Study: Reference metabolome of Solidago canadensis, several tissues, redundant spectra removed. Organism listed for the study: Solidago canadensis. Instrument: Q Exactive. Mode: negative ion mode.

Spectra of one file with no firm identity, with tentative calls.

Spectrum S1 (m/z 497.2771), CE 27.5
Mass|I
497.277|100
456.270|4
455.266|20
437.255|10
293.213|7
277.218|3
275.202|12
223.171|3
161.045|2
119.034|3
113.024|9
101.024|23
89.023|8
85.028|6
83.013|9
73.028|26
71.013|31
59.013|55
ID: Precursor loses C2H2O to 455.266. Ranked ion formulas (unconfirmed): C27H37N4O5- 0.19. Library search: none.

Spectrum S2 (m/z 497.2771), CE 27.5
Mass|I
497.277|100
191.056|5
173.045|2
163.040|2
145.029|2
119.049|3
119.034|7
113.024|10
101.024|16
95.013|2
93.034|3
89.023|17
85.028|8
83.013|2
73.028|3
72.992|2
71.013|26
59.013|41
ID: Ranked ion formulas (unconfirmed): C27H37N4O5- 0.18. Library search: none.

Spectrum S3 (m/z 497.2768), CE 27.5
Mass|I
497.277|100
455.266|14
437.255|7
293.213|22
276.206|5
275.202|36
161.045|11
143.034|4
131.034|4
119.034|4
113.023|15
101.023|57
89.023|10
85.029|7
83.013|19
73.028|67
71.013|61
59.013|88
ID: Precursor loses C2H2O to 455.266. Ranked ion formulas (unconfirmed): C27H37N4O5- 0.18. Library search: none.

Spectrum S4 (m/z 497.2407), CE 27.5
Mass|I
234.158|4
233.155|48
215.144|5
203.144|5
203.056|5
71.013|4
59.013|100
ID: Ranked ion formulas (unconfirmed): C26H33N4O6- 0.34. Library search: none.

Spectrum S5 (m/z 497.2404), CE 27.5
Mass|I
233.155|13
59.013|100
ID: Ranked ion formulas (unconfirmed): C26H33N4O6- 0.28. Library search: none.

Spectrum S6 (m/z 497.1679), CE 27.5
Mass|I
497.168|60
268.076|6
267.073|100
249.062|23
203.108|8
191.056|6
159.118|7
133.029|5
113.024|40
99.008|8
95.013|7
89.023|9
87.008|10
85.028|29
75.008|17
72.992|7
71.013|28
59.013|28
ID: Ion C23H29O12-, likely [M-H]- of C23H30O12; structure open.

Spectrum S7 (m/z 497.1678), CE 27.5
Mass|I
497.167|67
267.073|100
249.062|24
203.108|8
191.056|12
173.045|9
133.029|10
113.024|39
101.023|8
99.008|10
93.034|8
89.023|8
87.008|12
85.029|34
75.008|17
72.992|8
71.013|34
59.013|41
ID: Ion C23H29O12-, likely [M-H]- of C23H30O12; structure open.

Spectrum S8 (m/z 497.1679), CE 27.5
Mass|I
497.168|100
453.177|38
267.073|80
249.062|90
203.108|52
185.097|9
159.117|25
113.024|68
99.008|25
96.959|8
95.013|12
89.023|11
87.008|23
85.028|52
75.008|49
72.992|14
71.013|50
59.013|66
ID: Ion C23H29O12-, likely [M-H]- of C23H30O12; structure open.

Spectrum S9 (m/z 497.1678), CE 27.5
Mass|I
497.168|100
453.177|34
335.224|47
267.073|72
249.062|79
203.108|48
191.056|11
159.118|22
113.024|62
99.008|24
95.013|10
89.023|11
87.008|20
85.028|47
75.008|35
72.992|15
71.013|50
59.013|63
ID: Ion C23H29O12-, likely [M-H]- of C23H30O12; structure open.

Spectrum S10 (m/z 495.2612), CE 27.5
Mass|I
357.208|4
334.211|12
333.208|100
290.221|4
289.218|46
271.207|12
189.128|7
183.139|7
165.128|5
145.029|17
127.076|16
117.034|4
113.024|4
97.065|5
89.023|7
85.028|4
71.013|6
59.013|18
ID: Precursor loses C6H10O5 to 333.208. Ranked ion formulas (unconfirmed): C27H35N4O5- 0.21. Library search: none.

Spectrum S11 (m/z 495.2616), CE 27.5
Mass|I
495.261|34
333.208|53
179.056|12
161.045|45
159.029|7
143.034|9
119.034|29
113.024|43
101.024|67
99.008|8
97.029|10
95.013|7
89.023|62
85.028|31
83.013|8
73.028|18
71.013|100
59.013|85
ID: Composition C26H39O9-; not identified further.

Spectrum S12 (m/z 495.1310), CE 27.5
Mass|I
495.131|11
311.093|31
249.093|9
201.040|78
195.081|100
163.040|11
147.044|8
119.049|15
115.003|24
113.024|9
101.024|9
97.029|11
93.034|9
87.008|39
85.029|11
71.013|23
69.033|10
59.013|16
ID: Ranked ion formulas (unconfirmed): C27H19N4O6- 0.13. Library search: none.

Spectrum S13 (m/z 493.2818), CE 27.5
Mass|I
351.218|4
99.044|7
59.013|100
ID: Ranked ion formulas (unconfirmed): C28H37N4O4- 0.11. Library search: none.

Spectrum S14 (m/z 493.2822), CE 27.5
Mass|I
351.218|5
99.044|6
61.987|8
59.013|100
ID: Ranked ion formulas (unconfirmed): C28H37N4O4- 0.10. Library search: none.

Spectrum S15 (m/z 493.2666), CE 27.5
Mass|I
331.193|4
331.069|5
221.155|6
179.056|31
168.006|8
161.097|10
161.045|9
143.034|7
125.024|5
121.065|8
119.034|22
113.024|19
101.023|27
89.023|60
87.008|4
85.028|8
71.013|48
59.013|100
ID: Ranked ion formulas (unconfirmed): C24H37N4O7- 0.12. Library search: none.

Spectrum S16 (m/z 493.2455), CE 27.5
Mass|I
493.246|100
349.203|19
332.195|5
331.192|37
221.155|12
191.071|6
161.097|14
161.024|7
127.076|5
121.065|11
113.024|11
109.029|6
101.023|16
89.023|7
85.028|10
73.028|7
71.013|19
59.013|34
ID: Precursor loses C6H10O5 to 331.192. Ranked ion formulas (unconfirmed): C27H33N4O5- 0.16. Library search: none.

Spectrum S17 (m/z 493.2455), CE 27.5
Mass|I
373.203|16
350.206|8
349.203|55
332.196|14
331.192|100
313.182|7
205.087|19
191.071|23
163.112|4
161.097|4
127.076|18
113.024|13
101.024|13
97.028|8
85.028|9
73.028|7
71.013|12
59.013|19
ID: Precursor loses C6H10O5 to 331.192. Formula: undetermined. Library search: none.

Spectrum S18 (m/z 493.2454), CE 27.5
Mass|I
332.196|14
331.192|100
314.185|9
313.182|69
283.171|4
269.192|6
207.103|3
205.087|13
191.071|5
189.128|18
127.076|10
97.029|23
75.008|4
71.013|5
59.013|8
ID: Ion formula probably C26H37O9-. Class: Prenol lipids. Confidence 0.81.
Peak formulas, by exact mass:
- 189.128 = C13H17O-
- 191.071 = C11H11O3-
- 205.087 = C12H13O3-
- 269.192 = C19H25O-
- 283.171 = C19H23O2-
- 313.182 = C20H25O3- (C6H12O6 lost)
- 331.192 = C20H27O4- (C6H10O5 lost)

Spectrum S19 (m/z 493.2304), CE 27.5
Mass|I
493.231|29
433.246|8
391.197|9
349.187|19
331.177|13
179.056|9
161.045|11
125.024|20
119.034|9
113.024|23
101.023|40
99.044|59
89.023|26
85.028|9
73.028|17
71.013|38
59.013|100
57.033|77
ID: Ranked ion formulas (unconfirmed): C23H33N4O8- 0.14. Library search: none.

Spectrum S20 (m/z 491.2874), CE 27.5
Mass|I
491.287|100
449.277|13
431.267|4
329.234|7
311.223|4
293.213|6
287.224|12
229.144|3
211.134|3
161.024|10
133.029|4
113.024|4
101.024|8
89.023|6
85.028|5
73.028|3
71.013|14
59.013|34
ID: Precursor loses C2H2O to 449.277, C2H4O2 to 431.267. Ranked ion formulas (unconfirmed): C25H39N4O6- 0.17. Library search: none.

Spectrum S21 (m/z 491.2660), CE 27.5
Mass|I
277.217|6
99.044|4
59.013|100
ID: Ranked ion formulas (unconfirmed): C28H35N4O4- 0.13. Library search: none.

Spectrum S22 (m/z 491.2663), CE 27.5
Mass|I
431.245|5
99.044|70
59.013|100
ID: Ranked ion formulas (unconfirmed): C28H35N4O4- 0.22. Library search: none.

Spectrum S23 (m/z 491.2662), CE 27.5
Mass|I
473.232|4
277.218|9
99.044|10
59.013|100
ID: Ranked ion formulas (unconfirmed): C28H35N4O4- 0.21. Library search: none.

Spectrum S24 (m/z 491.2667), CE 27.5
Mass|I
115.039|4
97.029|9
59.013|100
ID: Ranked ion formulas (unconfirmed): C28H35N4O4- 0.19. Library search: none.

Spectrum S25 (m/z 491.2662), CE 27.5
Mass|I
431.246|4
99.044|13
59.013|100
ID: Ranked ion formulas (unconfirmed): C28H35N4O4- 0.15. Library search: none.
